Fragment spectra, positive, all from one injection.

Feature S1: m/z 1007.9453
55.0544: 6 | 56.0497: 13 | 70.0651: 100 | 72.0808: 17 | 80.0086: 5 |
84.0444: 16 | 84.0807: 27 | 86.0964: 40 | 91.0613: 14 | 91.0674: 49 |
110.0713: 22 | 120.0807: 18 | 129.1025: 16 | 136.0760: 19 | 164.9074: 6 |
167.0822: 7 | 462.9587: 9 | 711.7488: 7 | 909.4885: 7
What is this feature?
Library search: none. No confident formula. Fragments with one fitting formula: 136.0760 C8H10NO+, 129.1025 C6H13N2O+, 120.0807 C8H10N+, 110.0713 C5H8N3+, 86.0964 C5H12N+, 84.0807 C5H10N+, 84.0444 C4H6NO+, 72.0808 C4H10N+, 70.0651 C4H8N+, 56.0497 C3H6N+, 55.0544 C4H7+. Commonly read as 136.0760 (tyrosine immonium), 120.0807 (phenylalanine immonium), 110.0713 (histidine immonium), though other structures fit. Retention time: 291 s.

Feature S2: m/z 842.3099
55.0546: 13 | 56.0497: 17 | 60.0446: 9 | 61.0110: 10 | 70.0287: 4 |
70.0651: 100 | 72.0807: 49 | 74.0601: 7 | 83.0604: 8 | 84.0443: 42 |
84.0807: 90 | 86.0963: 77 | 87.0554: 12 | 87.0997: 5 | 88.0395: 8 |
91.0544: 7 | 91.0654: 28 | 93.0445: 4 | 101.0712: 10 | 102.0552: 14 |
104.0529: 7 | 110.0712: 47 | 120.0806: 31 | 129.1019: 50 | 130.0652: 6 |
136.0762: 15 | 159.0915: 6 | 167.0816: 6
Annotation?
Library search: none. No confident formula. Fragments with one fitting formula: 167.0816 C8H11N2O2+, 159.0915 C10H11N2+, 130.0652 C9H8N+, 129.1019 C6H13N2O+, 120.0806 C8H10N+, 110.0712 C5H8N3+, 102.0552 C4H8NO2+, 101.0712 C4H9N2O+, 91.0544 C7H7+, 88.0395 C3H6NO2+, 87.0554 C3H7N2O+, 86.0963 C5H12N+, 84.0807 C5H10N+, 84.0443 C4H6NO+, 83.0604 C4H7N2+, 74.0601 C3H8NO+, 72.0807 C4H10N+, 70.0651 C4H8N+, 60.0446 C2H6NO+, 56.0497 C3H6N+, 55.0546 C4H7+. Commonly read as 120.0806 (phenylalanine immonium), 110.0712 (histidine immonium), 86.0963 (leucine or isoleucine immonium), though other structures fit. Retention time: 288 s.

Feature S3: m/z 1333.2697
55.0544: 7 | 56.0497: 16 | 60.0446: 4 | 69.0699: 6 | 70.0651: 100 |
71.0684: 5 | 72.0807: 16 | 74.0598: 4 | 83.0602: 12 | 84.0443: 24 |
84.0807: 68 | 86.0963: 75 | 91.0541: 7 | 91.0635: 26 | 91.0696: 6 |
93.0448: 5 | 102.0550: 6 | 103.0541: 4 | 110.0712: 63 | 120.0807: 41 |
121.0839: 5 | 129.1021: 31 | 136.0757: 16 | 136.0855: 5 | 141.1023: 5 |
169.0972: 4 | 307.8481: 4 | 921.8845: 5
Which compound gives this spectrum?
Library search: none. No confident formula. Fragments with one fitting formula: 141.1023 C7H13N2O+, 136.0757 C8H10NO+, 129.1021 C6H13N2O+, 120.0807 C8H10N+, 110.0712 C5H8N3+, 102.0550 C4H8NO2+, 91.0541 C7H7+, 86.0963 C5H12N+, 84.0807 C5H10N+, 84.0443 C4H6NO+, 83.0602 C4H7N2+, 72.0807 C4H10N+, 70.0651 C4H8N+, 69.0699 C5H9+, 56.0497 C3H6N+, 55.0544 C4H7+. Commonly read as 136.0757 (tyrosine immonium), 120.0807 (phenylalanine immonium), 110.0712 (histidine immonium), though other structures fit. Retention time: 284 s.

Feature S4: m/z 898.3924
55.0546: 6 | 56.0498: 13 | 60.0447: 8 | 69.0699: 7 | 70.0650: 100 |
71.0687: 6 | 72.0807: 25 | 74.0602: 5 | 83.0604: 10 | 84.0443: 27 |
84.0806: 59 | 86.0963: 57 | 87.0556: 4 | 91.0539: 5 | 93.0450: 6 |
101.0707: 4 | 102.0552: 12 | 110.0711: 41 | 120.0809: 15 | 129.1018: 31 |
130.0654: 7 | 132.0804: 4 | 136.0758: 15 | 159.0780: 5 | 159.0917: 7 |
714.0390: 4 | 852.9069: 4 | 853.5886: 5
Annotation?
Ion formula probably C44H57N7NaO12+. Another ion of the same compound would help confirm this. (p = 0.64). Retention time: 292 s.
Annotated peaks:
  159.0917 C10H11N2+
  159.0780 C9H12NaO+
  136.0758 C8H10NO+
  130.0654 C9H8N+
  129.1018 C6H13N2O+
  120.0809 C8H10N+
  110.0711 C5H8N3+
  102.0552 C4H8NO2+
  101.0707 C4H9N2O+
  93.0450 C5H5N2+
  91.0539 C7H7+
  86.0963 C5H12N+
  84.0806 C5H10N+
  84.0443 C4H6NO+
  83.0604 C4H7N2+
  74.0602 C3H8NO+
  72.0807 C4H10N+
  70.0650 C4H8N+
  69.0699 C5H9+
  60.0447 C2H6NO+
  56.0498 C3H6N+
  55.0546 C4H7+

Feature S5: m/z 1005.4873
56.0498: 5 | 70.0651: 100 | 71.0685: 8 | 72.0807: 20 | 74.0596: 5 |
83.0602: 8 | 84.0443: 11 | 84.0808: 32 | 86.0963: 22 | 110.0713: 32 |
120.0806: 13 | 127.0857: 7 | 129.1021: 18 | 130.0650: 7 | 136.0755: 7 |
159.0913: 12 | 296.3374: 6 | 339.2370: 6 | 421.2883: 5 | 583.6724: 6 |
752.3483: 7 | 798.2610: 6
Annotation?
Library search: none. No confident formula. Fragments with one fitting formula: 159.0913 C10H11N2+, 136.0755 C8H10NO+, 130.0650 C9H8N+, 129.1021 C6H13N2O+, 120.0806 C8H10N+, 110.0713 C5H8N3+, 86.0963 C5H12N+, 84.0808 C5H10N+, 84.0443 C4H6NO+, 83.0602 C4H7N2+, 72.0807 C4H10N+, 70.0651 C4H8N+. Commonly read as 110.0713 (histidine immonium), 86.0963 (leucine or isoleucine immonium), 84.0808 (lysine or pipecolate immonium), though other structures fit. Retention time: 285 s.

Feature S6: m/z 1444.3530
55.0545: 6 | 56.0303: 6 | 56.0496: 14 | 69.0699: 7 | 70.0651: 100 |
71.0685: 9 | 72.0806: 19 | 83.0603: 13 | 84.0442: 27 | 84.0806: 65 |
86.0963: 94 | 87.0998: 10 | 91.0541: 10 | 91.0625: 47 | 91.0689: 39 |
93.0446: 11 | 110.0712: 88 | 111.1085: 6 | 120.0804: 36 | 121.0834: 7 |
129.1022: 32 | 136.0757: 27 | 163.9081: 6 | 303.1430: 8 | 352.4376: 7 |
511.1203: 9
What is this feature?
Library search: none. No confident formula. Fragments with one fitting formula: 136.0757 C8H10NO+, 129.1022 C6H13N2O+, 120.0804 C8H10N+, 110.0712 C5H8N3+, 93.0446 C5H5N2+, 91.0541 C7H7+, 86.0963 C5H12N+, 84.0806 C5H10N+, 84.0442 C4H6NO+, 83.0603 C4H7N2+, 72.0806 C4H10N+, 70.0651 C4H8N+, 69.0699 C5H9+, 56.0496 C3H6N+, 55.0545 C4H7+. Commonly read as 136.0757 (tyrosine immonium), 120.0804 (phenylalanine immonium), 110.0712 (histidine immonium), though other structures fit. Retention time: 286 s.

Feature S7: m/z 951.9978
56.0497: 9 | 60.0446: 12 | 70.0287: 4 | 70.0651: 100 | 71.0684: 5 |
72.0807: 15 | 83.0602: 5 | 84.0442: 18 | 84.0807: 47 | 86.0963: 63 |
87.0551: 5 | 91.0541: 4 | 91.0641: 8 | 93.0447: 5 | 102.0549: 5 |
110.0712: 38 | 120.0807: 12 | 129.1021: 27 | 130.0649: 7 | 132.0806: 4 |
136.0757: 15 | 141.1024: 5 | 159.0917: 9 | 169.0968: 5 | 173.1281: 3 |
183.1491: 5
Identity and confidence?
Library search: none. No confident formula. Fragments with one fitting formula: 169.0968 C8H13N2O2+, 159.0917 C10H11N2+, 141.1024 C7H13N2O+, 136.0757 C8H10NO+, 130.0649 C9H8N+, 129.1021 C6H13N2O+, 120.0807 C8H10N+, 110.0712 C5H8N3+, 102.0549 C4H8NO2+, 93.0447 C5H5N2+, 87.0551 C3H7N2O+, 86.0963 C5H12N+, 84.0807 C5H10N+, 84.0442 C4H6NO+, 83.0602 C4H7N2+, 72.0807 C4H10N+, 70.0651 C4H8N+, 60.0446 C2H6NO+, 56.0497 C3H6N+. Commonly read as 136.0757 (tyrosine immonium), 110.0712 (histidine immonium), 86.0963 (leucine or isoleucine immonium), though other structures fit. Retention time: 291 s.

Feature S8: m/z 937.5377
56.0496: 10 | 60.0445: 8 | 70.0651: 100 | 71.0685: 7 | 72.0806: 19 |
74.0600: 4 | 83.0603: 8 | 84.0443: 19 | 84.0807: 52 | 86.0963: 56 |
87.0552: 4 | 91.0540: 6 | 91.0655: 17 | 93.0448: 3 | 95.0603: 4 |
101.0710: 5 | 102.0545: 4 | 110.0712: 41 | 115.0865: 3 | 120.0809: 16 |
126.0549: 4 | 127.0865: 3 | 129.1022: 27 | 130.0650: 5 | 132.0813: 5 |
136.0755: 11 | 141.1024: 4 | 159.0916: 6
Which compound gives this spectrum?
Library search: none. No confident formula. Fragments with one fitting formula: 159.0916 C10H11N2+, 136.0755 C8H10NO+, 130.0650 C9H8N+, 129.1022 C6H13N2O+, 120.0809 C8H10N+, 110.0712 C5H8N3+, 91.0540 C7H7+, 86.0963 C5H12N+, 84.0807 C5H10N+, 84.0443 C4H6NO+, 83.0603 C4H7N2+, 72.0806 C4H10N+, 70.0651 C4H8N+, 60.0445 C2H6NO+, 56.0496 C3H6N+. Commonly read as 120.0809 (phenylalanine immonium), 110.0712 (histidine immonium), 86.0963 (leucine or isoleucine immonium), though other structures fit. Retention time: 290 s.

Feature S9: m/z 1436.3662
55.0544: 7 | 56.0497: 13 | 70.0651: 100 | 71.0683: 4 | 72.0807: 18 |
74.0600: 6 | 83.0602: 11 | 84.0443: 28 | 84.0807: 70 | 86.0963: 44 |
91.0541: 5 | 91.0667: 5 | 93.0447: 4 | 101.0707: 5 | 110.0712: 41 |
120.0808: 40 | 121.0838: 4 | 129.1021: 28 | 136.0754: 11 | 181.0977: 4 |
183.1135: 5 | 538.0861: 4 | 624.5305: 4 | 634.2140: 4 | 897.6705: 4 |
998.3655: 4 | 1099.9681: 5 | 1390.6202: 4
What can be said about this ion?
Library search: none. No confident formula. Fragments with one fitting formula: 136.0754 C8H10NO+, 129.1021 C6H13N2O+, 120.0808 C8H10N+, 110.0712 C5H8N3+, 86.0963 C5H12N+, 84.0807 C5H10N+, 84.0443 C4H6NO+, 83.0602 C4H7N2+, 74.0600 C3H8NO+, 72.0807 C4H10N+, 70.0651 C4H8N+, 56.0497 C3H6N+, 55.0544 C4H7+. Commonly read as 120.0808 (phenylalanine immonium), 110.0712 (histidine immonium), 86.0963 (leucine or isoleucine immonium), though other structures fit. Retention time: 292 s.

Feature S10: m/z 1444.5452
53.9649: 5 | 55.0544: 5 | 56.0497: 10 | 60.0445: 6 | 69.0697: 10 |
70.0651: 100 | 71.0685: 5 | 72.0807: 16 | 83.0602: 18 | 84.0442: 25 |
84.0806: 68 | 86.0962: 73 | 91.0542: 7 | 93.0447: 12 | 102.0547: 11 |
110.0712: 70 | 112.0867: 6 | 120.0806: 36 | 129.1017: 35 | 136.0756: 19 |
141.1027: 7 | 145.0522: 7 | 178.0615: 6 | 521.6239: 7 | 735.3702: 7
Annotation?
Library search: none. No confident formula. Fragments with one fitting formula: 136.0756 C8H10NO+, 129.1017 C6H13N2O+, 120.0806 C8H10N+, 112.0867 C5H10N3+, 110.0712 C5H8N3+, 102.0547 C4H8NO2+, 93.0447 C5H5N2+, 91.0542 C7H7+, 86.0962 C5H12N+, 84.0806 C5H10N+, 84.0442 C4H6NO+, 83.0602 C4H7N2+, 72.0807 C4H10N+, 70.0651 C4H8N+, 69.0697 C5H9+, 60.0445 C2H6NO+, 56.0497 C3H6N+. Commonly read as 136.0756 (tyrosine immonium), 120.0806 (phenylalanine immonium), 110.0712 (histidine immonium), though other structures fit. Retention time: 286 s.

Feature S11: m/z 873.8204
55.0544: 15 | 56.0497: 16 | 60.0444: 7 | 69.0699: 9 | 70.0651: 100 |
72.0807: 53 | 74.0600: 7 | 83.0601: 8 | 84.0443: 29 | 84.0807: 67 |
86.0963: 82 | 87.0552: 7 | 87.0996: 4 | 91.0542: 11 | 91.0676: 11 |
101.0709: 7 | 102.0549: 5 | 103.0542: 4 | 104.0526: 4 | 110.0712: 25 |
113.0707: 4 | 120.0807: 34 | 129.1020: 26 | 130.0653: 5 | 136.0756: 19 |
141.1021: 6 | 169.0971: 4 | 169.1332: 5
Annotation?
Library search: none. No confident formula. Fragments with one fitting formula: 169.1332 C9H17N2O+, 141.1021 C7H13N2O+, 136.0756 C8H10NO+, 129.1020 C6H13N2O+, 120.0807 C8H10N+, 110.0712 C5H8N3+, 101.0709 C4H9N2O+, 91.0542 C7H7+, 87.0552 C3H7N2O+, 86.0963 C5H12N+, 84.0807 C5H10N+, 84.0443 C4H6NO+, 83.0601 C4H7N2+, 74.0600 C3H8NO+, 72.0807 C4H10N+, 70.0651 C4H8N+, 69.0699 C5H9+, 60.0444 C2H6NO+, 56.0497 C3H6N+, 55.0544 C4H7+. Commonly read as 136.0756 (tyrosine immonium), 120.0807 (phenylalanine immonium), 110.0712 (histidine immonium), though other structures fit. Retention time: 294 s.

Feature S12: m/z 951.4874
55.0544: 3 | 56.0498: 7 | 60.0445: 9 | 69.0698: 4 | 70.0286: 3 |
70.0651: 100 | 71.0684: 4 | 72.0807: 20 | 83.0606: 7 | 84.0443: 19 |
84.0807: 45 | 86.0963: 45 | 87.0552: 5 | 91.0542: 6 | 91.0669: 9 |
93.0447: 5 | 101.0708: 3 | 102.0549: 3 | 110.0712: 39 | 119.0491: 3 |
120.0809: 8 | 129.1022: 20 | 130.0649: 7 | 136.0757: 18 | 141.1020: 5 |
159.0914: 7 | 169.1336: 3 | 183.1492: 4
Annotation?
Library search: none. No confident formula. Fragments with one fitting formula: 159.0914 C10H11N2+, 141.1020 C7H13N2O+, 136.0757 C8H10NO+, 130.0649 C9H8N+, 129.1022 C6H13N2O+, 120.0809 C8H10N+, 110.0712 C5H8N3+, 91.0542 C7H7+, 87.0552 C3H7N2O+, 86.0963 C5H12N+, 84.0807 C5H10N+, 84.0443 C4H6NO+, 83.0606 C4H7N2+, 72.0807 C4H10N+, 70.0651 C4H8N+, 60.0445 C2H6NO+, 56.0498 C3H6N+. Commonly read as 136.0757 (tyrosine immonium), 110.0712 (histidine immonium), 86.0963 (leucine or isoleucine immonium), though other structures fit. Retention time: 291 s.

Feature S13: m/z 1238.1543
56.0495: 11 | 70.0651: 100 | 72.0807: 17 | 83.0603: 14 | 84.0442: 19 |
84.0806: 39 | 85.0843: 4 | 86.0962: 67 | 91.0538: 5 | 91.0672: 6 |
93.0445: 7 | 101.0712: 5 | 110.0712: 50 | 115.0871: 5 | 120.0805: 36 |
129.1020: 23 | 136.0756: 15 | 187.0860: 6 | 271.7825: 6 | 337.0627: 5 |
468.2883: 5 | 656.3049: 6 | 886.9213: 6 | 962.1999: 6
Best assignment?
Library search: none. No confident formula. Fragments with one fitting formula: 136.0756 C8H10NO+, 129.1020 C6H13N2O+, 120.0805 C8H10N+, 110.0712 C5H8N3+, 101.0712 C4H9N2O+, 93.0445 C5H5N2+, 86.0962 C5H12N+, 84.0806 C5H10N+, 84.0442 C4H6NO+, 83.0603 C4H7N2+, 72.0807 C4H10N+, 70.0651 C4H8N+, 56.0495 C3H6N+. Commonly read as 120.0805 (phenylalanine immonium), 110.0712 (histidine immonium), 86.0962 (leucine or isoleucine immonium), though other structures fit. Retention time: 284 s.

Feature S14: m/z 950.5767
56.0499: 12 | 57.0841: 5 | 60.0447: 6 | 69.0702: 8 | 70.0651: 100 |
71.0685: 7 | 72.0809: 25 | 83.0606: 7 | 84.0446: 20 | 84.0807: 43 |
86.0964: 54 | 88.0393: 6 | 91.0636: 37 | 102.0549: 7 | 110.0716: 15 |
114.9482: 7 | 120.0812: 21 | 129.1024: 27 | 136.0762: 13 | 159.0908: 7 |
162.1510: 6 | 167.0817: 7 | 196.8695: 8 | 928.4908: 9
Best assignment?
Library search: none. No confident formula. Fragments with one fitting formula: 167.0817 C8H11N2O2+, 129.1024 C6H13N2O+, 120.0812 C8H10N+, 102.0549 C4H8NO2+, 88.0393 C3H6NO2+, 86.0964 C5H12N+, 84.0807 C5H10N+, 84.0446 C4H6NO+, 83.0606 C4H7N2+, 72.0809 C4H10N+, 70.0651 C4H8N+, 69.0702 C5H9+, 60.0447 C2H6NO+, 56.0499 C3H6N+. Commonly read as 120.0812 (phenylalanine immonium), 86.0964 (leucine or isoleucine immonium), 84.0807 (lysine or pipecolate immonium), though other structures fit. Retention time: 288 s.

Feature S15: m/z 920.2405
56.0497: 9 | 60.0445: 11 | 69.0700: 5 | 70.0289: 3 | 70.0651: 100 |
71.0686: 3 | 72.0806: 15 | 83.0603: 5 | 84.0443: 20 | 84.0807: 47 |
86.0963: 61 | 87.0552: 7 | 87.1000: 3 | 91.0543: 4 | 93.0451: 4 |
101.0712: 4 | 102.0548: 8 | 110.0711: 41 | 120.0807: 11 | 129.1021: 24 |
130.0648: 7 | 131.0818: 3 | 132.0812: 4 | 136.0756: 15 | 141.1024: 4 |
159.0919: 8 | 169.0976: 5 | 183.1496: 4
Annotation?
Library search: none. No confident formula. Fragments with one fitting formula: 159.0919 C10H11N2+, 136.0756 C8H10NO+, 130.0648 C9H8N+, 129.1021 C6H13N2O+, 120.0807 C8H10N+, 110.0711 C5H8N3+, 102.0548 C4H8NO2+, 87.0552 C3H7N2O+, 86.0963 C5H12N+, 84.0807 C5H10N+, 84.0443 C4H6NO+, 83.0603 C4H7N2+, 72.0806 C4H10N+, 70.0651 C4H8N+, 60.0445 C2H6NO+, 56.0497 C3H6N+. Commonly read as 136.0756 (tyrosine immonium), 110.0711 (histidine immonium), 86.0963 (leucine or isoleucine immonium), though other structures fit. Retention time: 290 s.

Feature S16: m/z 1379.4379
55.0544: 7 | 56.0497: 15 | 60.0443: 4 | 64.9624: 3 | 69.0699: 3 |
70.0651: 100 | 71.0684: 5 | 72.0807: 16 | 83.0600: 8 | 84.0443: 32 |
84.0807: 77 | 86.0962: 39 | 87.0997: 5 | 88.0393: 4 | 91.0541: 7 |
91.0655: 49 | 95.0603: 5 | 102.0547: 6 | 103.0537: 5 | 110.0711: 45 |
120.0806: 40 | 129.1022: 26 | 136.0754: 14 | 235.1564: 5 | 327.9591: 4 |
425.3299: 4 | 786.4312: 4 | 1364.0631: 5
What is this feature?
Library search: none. No confident formula. Fragments with one fitting formula: 136.0754 C8H10NO+, 129.1022 C6H13N2O+, 120.0806 C8H10N+, 110.0711 C5H8N3+, 102.0547 C4H8NO2+, 91.0541 C7H7+, 86.0962 C5H12N+, 84.0807 C5H10N+, 84.0443 C4H6NO+, 83.0600 C4H7N2+, 72.0807 C4H10N+, 70.0651 C4H8N+, 56.0497 C3H6N+, 55.0544 C4H7+. Commonly read as 120.0806 (phenylalanine immonium), 110.0711 (histidine immonium), 86.0962 (leucine or isoleucine immonium), though other structures fit. Retention time: 295 s.

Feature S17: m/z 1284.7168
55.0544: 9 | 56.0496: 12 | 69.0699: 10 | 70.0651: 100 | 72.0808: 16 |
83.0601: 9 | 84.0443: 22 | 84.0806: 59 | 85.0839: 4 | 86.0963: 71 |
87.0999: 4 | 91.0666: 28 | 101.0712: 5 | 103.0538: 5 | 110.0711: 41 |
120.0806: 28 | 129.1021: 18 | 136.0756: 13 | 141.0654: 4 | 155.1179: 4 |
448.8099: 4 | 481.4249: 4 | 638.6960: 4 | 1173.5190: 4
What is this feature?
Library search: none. No confident formula. Fragments with one fitting formula: 136.0756 C8H10NO+, 129.1021 C6H13N2O+, 120.0806 C8H10N+, 110.0711 C5H8N3+, 101.0712 C4H9N2O+, 86.0963 C5H12N+, 84.0806 C5H10N+, 84.0443 C4H6NO+, 83.0601 C4H7N2+, 72.0808 C4H10N+, 70.0651 C4H8N+, 69.0699 C5H9+, 56.0496 C3H6N+, 55.0544 C4H7+. Commonly read as 120.0806 (phenylalanine immonium), 110.0711 (histidine immonium), 86.0963 (leucine or isoleucine immonium), though other structures fit. Retention time: 283 s.

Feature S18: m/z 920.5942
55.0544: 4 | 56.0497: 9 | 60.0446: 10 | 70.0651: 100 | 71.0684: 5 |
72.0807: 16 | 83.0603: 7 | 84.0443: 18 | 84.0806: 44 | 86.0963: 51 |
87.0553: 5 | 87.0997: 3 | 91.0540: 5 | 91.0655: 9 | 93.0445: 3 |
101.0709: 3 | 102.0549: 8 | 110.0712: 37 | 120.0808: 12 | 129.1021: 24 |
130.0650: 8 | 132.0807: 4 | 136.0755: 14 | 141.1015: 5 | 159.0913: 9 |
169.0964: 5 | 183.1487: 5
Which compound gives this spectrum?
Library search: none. No confident formula. Fragments with one fitting formula: 159.0913 C10H11N2+, 136.0755 C8H10NO+, 130.0650 C9H8N+, 129.1021 C6H13N2O+, 120.0808 C8H10N+, 110.0712 C5H8N3+, 102.0549 C4H8NO2+, 87.0553 C3H7N2O+, 86.0963 C5H12N+, 84.0806 C5H10N+, 84.0443 C4H6NO+, 83.0603 C4H7N2+, 72.0807 C4H10N+, 70.0651 C4H8N+, 60.0446 C2H6NO+, 56.0497 C3H6N+. Commonly read as 110.0712 (histidine immonium), 86.0963 (leucine or isoleucine immonium), 84.0806 (lysine or pipecolate immonium), though other structures fit. Retention time: 291 s.

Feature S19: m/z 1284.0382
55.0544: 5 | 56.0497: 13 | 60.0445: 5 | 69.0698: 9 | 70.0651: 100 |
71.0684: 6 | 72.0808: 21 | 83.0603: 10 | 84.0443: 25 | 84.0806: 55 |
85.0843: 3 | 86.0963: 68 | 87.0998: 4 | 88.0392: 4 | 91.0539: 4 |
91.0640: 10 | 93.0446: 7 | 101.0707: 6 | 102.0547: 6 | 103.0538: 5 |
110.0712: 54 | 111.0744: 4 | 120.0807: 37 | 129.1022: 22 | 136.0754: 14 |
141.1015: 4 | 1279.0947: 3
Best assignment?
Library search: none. No confident formula. Fragments with one fitting formula: 136.0754 C8H10NO+, 129.1022 C6H13N2O+, 120.0807 C8H10N+, 110.0712 C5H8N3+, 103.0538 C8H7+, 102.0547 C4H8NO2+, 101.0707 C4H9N2O+, 93.0446 C5H5N2+, 86.0963 C5H12N+, 84.0806 C5H10N+, 84.0443 C4H6NO+, 83.0603 C4H7N2+, 72.0808 C4H10N+, 70.0651 C4H8N+, 69.0698 C5H9+, 56.0497 C3H6N+, 55.0544 C4H7+. Commonly read as 120.0807 (phenylalanine immonium), 110.0712 (histidine immonium), 86.0963 (leucine or isoleucine immonium), though other structures fit. Retention time: 283 s.

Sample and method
Source: Mus musculus
Instrument: Q Exactive
Preparation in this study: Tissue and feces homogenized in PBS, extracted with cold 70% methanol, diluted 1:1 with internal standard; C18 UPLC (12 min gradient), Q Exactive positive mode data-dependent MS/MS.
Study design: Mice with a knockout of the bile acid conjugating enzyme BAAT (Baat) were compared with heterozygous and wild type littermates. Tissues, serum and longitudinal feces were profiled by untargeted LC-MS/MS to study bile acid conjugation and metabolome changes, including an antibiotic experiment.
Extract: 70% methanol
Material: feces
Genotype: wild type
Title: BAAT knockout mouse metabolome
Tags: Mouse, bile acid, BAAT
MassIVE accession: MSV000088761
